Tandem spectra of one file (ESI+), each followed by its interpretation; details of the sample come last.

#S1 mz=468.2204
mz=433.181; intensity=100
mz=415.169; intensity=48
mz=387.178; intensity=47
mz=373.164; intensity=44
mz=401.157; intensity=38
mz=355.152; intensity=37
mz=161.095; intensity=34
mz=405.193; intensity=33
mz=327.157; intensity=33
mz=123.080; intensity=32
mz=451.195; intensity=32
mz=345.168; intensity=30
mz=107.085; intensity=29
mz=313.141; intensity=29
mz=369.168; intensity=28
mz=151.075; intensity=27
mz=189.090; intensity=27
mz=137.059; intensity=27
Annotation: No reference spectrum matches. No confident formula. Small ions: 151.075 C9H11O2+, 123.080 C8H11O+, 107.085 C8H11+. Observed at 6.7 min.

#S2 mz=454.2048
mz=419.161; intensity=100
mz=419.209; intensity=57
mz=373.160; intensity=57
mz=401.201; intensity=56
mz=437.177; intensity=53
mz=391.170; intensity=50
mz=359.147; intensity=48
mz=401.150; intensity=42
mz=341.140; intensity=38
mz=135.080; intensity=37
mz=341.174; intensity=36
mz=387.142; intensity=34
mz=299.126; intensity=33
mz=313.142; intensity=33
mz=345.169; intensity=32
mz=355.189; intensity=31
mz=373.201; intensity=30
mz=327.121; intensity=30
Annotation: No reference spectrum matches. No confident formula. Small ions: 135.080 C9H11O+. Observed at 6.8 min.

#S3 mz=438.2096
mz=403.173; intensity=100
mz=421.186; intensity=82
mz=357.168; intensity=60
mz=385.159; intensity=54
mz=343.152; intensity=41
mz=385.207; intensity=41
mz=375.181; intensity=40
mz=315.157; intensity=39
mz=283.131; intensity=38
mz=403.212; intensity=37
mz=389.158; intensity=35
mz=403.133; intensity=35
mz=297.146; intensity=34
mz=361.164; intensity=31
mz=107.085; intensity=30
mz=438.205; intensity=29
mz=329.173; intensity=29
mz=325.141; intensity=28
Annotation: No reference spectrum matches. No confident formula. Small ions: 107.085 C8H11+. Observed at 6.8 min.

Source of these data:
Source given for the study: environmental samples
Acquired on: Q Exactive
Study design: Non-targeted LC-MS/MS of dissolved organic matter extracted from Amazon rain-forest soil water. Samples appear to be taken at several sites, replicate plots and depths or times, alongside blanks and QC runs.
Setting: Amazon rain-forest soil
Extract: solid phase extraction (PPL), methanol
Method: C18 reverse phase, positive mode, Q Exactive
Material: soil dissolved organic matter
Study: Soil DOM
Keywords: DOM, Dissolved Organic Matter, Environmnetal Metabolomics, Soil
